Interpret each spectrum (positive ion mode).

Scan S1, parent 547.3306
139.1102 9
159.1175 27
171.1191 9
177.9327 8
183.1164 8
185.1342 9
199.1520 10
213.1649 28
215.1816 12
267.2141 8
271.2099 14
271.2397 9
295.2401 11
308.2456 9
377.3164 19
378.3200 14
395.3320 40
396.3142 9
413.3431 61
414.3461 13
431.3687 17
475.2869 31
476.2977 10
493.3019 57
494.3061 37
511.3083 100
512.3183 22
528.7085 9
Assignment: Ion C28H51O8S+, likely [M+H]+ of C28H50O8S; structure open. This scan alone may not settle the call. RT 6.6 min.
Peaks: 511.3083: C28H47O6S+ | 493.3019: C28H45O5S+ | 475.2869: C28H43O4S+ | 413.3431: C25H49O2S+ | 395.3320: C25H47OS+ | 271.2099: C16H31OS+ | 267.2141: C17H31S+ | 213.1649: C16H21+ | 199.1520: C12H23S+ | 185.1342: C14H17+ | 183.1164: C14H15+ | 159.1175: C12H15+

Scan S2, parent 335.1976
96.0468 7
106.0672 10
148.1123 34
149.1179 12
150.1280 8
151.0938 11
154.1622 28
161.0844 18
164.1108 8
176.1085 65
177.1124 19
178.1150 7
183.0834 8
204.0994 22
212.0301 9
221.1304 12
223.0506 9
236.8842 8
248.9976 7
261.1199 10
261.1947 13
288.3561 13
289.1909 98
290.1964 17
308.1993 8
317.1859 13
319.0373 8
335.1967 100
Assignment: Ion C18H27N2O4+, likely [M+H]+ of C18H26N2O4; structure open. RT 6.8 min.
Peaks: 335.1967: C18H27N2O4+ precursor | 317.1859: C18H25N2O3+ | 289.1909: C17H25N2O2+ | 221.1304: C12H17N2O2+ | 176.1085: C11H14NO+ | 150.1280: C10H16N+ | 148.1123: C10H14N+

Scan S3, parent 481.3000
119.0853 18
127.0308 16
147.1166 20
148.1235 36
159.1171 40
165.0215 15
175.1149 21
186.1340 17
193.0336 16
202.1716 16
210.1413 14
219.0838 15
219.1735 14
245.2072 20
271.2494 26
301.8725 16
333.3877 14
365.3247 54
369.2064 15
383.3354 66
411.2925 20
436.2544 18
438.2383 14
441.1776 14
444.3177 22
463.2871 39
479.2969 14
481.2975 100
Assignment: Losses from the precursor: H2O to 463.2871. Low-mass fragments fit 159.1171 C12H15+. RT 6.9 min.

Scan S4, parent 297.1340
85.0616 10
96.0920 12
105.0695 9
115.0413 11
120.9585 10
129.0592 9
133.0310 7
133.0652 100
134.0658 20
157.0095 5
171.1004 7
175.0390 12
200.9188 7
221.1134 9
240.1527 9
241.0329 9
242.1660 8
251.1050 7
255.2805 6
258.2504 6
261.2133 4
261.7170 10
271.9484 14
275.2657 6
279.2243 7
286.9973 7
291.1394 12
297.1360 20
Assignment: Tentative composition C15H21O6+. May be an in-source fragment. RT 6.9 min.

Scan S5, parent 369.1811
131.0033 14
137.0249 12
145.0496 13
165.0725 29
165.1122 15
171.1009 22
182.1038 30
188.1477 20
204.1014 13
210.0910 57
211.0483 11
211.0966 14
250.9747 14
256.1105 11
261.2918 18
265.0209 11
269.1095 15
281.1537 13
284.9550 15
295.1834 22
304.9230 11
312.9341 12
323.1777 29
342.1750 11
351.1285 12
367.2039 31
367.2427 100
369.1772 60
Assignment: Losses from the precursor: CH2O2 to 323.1777. RT 6.7 min.

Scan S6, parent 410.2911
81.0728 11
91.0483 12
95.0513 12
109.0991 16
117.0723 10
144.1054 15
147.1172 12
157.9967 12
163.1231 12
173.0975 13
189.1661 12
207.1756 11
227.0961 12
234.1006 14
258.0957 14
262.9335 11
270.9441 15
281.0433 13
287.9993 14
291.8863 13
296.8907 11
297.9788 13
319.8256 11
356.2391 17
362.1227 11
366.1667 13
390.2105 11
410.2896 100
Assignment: Tentative composition C23H40NO5+. Much of the strong signal is not assigned to this ion. RT 6.9 min.

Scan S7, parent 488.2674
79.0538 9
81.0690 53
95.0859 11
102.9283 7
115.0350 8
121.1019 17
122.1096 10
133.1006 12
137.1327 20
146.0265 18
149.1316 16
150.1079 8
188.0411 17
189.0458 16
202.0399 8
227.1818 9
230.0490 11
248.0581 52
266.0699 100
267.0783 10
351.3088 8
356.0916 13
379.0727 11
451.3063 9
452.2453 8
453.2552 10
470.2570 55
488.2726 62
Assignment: Losses from the precursor: H2O to 470.2570. Low-mass fragments fit 137.1327 C10H17+, 121.1019 C9H13+, 95.0859 C7H11+. RT 6.6 min.

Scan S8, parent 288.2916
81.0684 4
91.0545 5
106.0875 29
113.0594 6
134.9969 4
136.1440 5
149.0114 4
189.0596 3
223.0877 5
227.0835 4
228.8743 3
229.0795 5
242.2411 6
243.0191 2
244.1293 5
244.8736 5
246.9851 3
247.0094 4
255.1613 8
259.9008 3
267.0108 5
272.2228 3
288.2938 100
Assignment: Low-mass fragments fit 106.0875 C4H12NO2+. RT 6.6 min.

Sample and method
Species: Mus musculus
Instrument: maXis
Material: liver
Treatment: poly I:C, no Streptococcus
Study: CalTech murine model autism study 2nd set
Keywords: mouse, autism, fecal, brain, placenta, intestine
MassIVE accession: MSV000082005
